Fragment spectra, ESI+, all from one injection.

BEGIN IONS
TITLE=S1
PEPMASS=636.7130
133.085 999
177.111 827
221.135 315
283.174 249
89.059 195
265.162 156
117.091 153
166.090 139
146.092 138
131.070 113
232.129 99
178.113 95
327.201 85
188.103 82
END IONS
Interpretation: Low-mass fragments fit 146.092 C5H12N3O2+, 117.091 C6H13O2+, 89.059 C4H9O2+. Retention time: 4.5 min.

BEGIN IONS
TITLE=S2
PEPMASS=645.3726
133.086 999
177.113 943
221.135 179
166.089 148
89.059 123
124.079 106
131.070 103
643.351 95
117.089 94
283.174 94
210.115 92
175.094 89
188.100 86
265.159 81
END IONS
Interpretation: Low-mass fragments fit 133.086 C6H13O3+, 131.070 C6H11O3+, 89.059 C4H9O2+. Retention time: 4.5 min.

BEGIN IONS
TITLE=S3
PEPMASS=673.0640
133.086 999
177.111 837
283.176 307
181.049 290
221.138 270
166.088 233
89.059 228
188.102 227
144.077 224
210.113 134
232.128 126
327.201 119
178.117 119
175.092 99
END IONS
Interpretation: Low-mass fragments fit 133.086 C6H13O3+, 89.059 C4H9O2+. Retention time: 4.6 min.

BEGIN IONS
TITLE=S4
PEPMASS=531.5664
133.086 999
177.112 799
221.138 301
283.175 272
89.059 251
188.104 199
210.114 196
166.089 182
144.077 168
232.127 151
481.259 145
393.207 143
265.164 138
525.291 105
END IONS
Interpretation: Low-mass fragments fit 133.086 C6H13O3+, 89.059 C4H9O2+. Retention time: 4.6 min.

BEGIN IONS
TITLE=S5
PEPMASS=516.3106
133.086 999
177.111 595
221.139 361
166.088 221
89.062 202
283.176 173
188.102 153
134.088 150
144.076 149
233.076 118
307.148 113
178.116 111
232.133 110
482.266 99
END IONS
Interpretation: Low-mass fragments fit 144.076 C5H10N3O2+, 133.086 C6H13O3+. Retention time: 4.6 min.

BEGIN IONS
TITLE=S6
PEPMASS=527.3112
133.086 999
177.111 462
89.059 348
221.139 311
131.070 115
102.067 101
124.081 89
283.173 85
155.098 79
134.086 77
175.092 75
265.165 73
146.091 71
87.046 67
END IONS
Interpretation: Low-mass fragments fit 146.091 C5H12N3O2+, 133.086 C6H13O3+, 89.059 C4H9O2+. Retention time: 4.6 min.

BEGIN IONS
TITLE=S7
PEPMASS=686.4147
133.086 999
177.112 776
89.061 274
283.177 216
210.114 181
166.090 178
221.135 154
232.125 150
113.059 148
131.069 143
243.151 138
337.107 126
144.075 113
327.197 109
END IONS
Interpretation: Low-mass fragments fit 133.086 C6H13O3+. Retention time: 4.6 min.

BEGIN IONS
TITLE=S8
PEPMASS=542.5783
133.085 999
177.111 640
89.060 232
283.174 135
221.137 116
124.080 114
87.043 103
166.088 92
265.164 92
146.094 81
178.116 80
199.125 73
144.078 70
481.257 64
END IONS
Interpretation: Low-mass fragments fit 89.060 C4H9O2+, 87.043 C4H7O2+. Retention time: 4.6 min.

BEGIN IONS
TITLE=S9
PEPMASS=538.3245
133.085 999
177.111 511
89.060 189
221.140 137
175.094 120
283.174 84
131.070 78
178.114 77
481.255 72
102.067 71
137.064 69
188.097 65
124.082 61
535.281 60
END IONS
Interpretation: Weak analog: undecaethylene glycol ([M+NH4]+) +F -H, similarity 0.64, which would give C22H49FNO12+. Low-mass fragments fit 133.085 C6H13O3+, 89.060 C4H9O2+. Retention time: 4.6 min.

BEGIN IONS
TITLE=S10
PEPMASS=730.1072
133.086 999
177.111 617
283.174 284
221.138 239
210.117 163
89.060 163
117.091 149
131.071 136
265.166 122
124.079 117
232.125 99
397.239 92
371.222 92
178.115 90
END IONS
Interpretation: Low-mass fragments fit 133.086 C6H13O3+, 117.091 C6H13O2+, 89.060 C4H9O2+. Retention time: 4.6 min.

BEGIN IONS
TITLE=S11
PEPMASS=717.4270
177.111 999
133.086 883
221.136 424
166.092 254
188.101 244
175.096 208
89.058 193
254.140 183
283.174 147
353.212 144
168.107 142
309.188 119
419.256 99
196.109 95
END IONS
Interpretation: Low-mass fragments fit 133.086 C6H13O3+. Retention time: 4.6 min.

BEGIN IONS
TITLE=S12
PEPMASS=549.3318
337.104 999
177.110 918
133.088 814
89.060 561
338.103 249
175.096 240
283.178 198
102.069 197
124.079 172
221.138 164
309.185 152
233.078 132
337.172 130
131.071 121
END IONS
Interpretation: Low-mass fragments fit 89.060 C4H9O2+. Retention time: 4.6 min.

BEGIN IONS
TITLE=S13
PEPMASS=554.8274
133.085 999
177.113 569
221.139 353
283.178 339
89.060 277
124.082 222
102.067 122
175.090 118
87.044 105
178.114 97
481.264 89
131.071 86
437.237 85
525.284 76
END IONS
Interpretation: Low-mass fragments fit 131.071 C6H11O3+, 89.060 C4H9O2+, 87.044 C4H7O2+. Retention time: 4.6 min.

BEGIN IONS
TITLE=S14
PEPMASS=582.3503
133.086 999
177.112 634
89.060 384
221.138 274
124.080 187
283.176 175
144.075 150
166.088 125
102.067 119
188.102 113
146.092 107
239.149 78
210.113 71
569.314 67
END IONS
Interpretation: Low-mass fragments fit 133.086 C6H13O3+, 89.060 C4H9O2+. Retention time: 4.7 min.

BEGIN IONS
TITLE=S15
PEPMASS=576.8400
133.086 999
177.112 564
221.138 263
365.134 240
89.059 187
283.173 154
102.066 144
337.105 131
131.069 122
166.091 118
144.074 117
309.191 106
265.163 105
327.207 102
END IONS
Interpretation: Low-mass fragments fit 133.086 C6H13O3+, 102.066 C3H8N3O+, 89.059 C4H9O2+. Retention time: 4.7 min.

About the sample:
Organism: Homo sapiens
Instrument: maXis
Study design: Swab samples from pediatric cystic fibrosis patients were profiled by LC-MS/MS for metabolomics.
Method: maXis LC-MS/MS
Clinical group: pediatric cystic fibrosis
Data set: Pediatric CF samples
Repository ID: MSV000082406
